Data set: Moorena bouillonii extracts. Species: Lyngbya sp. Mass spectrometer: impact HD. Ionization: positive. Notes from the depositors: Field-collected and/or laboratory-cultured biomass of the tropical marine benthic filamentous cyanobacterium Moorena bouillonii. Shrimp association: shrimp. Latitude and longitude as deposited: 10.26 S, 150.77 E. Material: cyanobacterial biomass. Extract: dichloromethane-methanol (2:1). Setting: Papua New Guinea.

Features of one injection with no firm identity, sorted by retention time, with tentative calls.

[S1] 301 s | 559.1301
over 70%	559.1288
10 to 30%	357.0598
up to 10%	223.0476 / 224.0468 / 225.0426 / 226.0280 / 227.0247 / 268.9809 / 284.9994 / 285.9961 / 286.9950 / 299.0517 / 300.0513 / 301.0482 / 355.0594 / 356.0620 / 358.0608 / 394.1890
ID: Tentative composition C26H25ClN6NaO3S+. A better scan would help confirm this. Confidence 0.73.
Annotated peaks: 299.0517: C20H11OS+ | 356.0620: C18H15ClN3OS+ | 394.1890: C24H25N3NaO+ (C2ClN3O2S lost) | 559.1288: C26H25ClN6NaO3S+ (precursor)
Structure candidates for C26H25ClN6O3S [M+Na]+, most likely first: N#CCCN(C1CCCC1)S(=O)(=O)c1ccc(Nc2ncc3c(n2)-c2ccc(Cl)cc2NC(=O)C3)cc1 (0.08) | [C-]#[N+]CCN(C1CCCC1)S(=O)(=O)c1ccc(Nc2ncc3c(n2)-c2ccc(Cl)cc2NC(=O)C3)cc1 (0.03) | other (0.89)

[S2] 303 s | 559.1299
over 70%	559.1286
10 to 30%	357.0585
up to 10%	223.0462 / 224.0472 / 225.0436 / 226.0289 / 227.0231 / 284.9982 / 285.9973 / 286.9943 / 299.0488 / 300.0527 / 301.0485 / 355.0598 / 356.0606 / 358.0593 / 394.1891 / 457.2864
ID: Tentative composition C26H25ClN6NaO3S+. A better scan would help confirm this. Confidence 0.74.
Annotated peaks: 223.0462: C6H9ClN6Na+ | 286.9943: C10H5ClN4NaO3+ | 394.1891: C24H25N3NaO+ (C2ClN3O2S lost) | 559.1286: C26H25ClN6NaO3S+ (precursor)
Structure candidates for C26H25ClN6O3S [M+Na]+, most likely first: N#CCCN(C1CCCC1)S(=O)(=O)c1ccc(Nc2ncc3c(n2)-c2ccc(Cl)cc2NC(=O)C3)cc1 (0.08) | [C-]#[N+]CCN(C1CCCC1)S(=O)(=O)c1ccc(Nc2ncc3c(n2)-c2ccc(Cl)cc2NC(=O)C3)cc1 (0.03) | other (0.89)

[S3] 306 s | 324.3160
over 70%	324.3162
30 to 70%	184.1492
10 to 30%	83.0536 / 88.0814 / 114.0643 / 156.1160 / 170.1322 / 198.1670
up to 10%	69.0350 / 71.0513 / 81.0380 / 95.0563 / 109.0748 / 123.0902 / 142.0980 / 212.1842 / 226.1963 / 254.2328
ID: No confident match or formula.

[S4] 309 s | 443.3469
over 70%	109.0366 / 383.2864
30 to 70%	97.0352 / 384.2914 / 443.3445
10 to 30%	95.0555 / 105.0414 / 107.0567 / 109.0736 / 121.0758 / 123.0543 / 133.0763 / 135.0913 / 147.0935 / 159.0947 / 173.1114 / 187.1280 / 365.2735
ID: By mass alone: 135.0913 C8H11N2+, 133.0763 C8H9N2+, 121.0758 C7H9N2+.

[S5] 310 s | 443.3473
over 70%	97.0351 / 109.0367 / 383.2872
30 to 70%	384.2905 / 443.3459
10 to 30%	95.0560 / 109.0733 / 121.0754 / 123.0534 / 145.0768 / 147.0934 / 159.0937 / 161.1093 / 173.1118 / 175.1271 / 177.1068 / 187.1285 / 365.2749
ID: Unknown.

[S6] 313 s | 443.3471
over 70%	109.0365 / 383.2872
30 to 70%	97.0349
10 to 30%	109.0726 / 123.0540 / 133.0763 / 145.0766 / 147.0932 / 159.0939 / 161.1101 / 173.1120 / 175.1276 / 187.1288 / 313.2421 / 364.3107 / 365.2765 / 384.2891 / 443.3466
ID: By mass alone: 145.0766 C9H9N2+, 133.0763 C8H9N2+.

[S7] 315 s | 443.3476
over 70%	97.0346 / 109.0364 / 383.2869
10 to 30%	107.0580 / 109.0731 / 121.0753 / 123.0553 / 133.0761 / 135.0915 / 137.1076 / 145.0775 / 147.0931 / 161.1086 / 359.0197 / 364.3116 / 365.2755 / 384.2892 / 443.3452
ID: By mass alone: 137.1076 C8H13N2+, 135.0915 C8H11N2+, 133.0761 C8H9N2+, 123.0553 C6H7N2O+.

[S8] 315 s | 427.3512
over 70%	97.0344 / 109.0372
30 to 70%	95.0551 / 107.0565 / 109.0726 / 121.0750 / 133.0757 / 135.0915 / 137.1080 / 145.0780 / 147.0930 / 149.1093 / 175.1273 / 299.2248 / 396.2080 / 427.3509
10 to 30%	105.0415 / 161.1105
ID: By mass alone: 135.0915 C8H11N2+, 133.0757 C8H9N2+.

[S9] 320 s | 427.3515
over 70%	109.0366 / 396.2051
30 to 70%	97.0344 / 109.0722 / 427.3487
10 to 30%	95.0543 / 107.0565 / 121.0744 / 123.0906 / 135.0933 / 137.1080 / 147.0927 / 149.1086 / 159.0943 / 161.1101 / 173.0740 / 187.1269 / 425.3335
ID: Unassigned.

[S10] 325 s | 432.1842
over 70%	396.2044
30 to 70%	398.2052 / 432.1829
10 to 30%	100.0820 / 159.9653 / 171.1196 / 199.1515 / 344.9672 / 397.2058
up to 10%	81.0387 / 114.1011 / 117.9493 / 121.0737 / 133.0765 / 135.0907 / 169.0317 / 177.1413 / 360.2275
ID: By mass alone: 133.0765 C8H9N2+.

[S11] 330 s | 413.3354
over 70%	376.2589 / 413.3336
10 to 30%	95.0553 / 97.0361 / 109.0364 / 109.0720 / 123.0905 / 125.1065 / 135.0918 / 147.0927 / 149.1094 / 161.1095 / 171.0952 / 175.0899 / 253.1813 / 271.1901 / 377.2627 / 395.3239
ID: Losses from the precursor: H2O to 395.3239. By mass alone: 135.0918 C8H11N2+.

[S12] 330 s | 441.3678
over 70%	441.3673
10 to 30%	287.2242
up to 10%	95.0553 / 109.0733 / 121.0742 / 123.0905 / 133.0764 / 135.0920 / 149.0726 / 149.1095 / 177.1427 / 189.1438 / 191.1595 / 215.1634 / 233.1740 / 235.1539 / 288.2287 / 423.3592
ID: By mass alone: 135.0920 C8H11N2+, 133.0764 C8H9N2+.

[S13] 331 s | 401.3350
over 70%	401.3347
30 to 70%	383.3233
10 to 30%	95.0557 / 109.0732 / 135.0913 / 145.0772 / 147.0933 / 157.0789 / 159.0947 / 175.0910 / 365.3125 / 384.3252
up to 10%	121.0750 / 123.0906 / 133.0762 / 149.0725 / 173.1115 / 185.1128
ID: Losses from the precursor: H2O to 383.3233, 2 H2O to 365.3125. By mass alone: 135.0913 C8H11N2+, 133.0762 C8H9N2+.

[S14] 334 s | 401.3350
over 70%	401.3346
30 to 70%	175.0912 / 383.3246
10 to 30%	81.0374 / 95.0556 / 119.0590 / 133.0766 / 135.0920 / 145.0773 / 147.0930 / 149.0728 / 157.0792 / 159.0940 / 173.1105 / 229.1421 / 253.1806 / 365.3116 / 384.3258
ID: Losses from the precursor: H2O to 383.3246. By mass alone: 135.0920 C8H11N2+, 133.0766 C8H9N2+.

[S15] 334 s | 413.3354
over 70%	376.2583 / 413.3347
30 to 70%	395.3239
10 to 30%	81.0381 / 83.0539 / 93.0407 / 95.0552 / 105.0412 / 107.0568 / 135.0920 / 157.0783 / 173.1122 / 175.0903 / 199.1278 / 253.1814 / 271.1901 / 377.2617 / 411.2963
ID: Losses from the precursor: H2O to 395.3239. By mass alone: 135.0920 C8H11N2+.

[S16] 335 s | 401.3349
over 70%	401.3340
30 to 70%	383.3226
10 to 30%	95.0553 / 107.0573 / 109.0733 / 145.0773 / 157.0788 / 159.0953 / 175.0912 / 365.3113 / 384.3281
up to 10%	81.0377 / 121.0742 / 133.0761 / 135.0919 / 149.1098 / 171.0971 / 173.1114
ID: Losses from the precursor: H2O to 383.3226. By mass alone: 135.0919 C8H11N2+, 133.0761 C8H9N2+.

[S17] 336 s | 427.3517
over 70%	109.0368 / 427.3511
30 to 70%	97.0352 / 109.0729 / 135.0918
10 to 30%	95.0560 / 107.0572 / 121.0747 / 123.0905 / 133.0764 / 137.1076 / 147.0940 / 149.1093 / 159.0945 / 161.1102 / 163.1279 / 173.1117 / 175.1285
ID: By mass alone: 137.1076 C8H13N2+, 135.0918 C8H11N2+, 133.0764 C8H9N2+.

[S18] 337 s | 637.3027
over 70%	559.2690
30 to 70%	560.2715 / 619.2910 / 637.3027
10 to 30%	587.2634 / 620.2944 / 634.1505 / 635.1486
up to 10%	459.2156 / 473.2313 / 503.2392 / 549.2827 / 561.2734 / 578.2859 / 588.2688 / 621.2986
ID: Tentative composition C37H41N4O6+. Confidence 0.63.
Annotated peaks: 459.2156: C29H31O5+ (C8H10N4O lost) | 473.2313: C30H33O5+ (C7H8N4O lost) | 559.2690: C35H35N4O3+ (C2H6O3 lost) | 587.2634: C36H35N4O4+ (CH6O2 lost) | 619.2910: C37H39N4O5+ (H2O lost) | 637.3027: C37H41N4O6+ (precursor)

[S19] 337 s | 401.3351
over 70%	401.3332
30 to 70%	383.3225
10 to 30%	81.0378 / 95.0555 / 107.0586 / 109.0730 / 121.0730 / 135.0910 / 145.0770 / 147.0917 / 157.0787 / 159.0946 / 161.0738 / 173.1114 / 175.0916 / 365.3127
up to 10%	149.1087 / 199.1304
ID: Losses from the precursor: 2 H2O to 365.3127. By mass alone: 147.0917 C9H11N2+.

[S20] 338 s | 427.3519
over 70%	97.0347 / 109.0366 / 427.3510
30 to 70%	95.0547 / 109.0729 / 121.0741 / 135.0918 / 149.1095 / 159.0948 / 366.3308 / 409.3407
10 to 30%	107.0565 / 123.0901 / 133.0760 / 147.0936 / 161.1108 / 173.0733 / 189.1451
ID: Losses from the precursor: H2O to 409.3407. By mass alone: 135.0918 C8H11N2+, 133.0760 C8H9N2+.

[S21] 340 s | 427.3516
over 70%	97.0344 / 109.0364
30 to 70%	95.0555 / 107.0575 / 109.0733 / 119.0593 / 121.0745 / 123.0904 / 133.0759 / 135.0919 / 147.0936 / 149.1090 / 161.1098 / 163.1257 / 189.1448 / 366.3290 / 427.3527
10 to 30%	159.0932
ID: By mass alone: 135.0919 C8H11N2+, 133.0759 C8H9N2+.

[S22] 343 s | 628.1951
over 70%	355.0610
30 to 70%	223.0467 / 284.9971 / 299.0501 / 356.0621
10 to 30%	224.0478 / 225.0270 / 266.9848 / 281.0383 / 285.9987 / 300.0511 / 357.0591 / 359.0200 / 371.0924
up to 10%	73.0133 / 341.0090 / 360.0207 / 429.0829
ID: Candidate ion formulas, none certain: C31H35NO11P+ 0.08.

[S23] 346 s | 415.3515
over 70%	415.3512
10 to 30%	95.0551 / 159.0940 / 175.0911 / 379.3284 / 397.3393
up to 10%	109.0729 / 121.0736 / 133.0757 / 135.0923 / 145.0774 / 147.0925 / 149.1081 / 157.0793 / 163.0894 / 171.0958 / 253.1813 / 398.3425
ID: Losses from the precursor: H2O to 397.3393. By mass alone: 135.0923 C8H11N2+, 133.0757 C8H9N2+.

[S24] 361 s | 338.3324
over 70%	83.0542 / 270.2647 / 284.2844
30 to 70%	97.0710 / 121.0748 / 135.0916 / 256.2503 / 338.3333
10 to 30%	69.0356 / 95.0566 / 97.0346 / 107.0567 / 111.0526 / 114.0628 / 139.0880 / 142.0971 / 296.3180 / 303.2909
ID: By mass alone: 135.0916 C8H11N2+.

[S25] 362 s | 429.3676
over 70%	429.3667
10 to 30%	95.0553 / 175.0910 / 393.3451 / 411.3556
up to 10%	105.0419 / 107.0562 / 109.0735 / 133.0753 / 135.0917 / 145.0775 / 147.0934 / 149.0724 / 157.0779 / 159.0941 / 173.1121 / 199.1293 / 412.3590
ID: Losses from the precursor: H2O to 411.3556, 2 H2O to 393.3451. By mass alone: 135.0917 C8H11N2+.
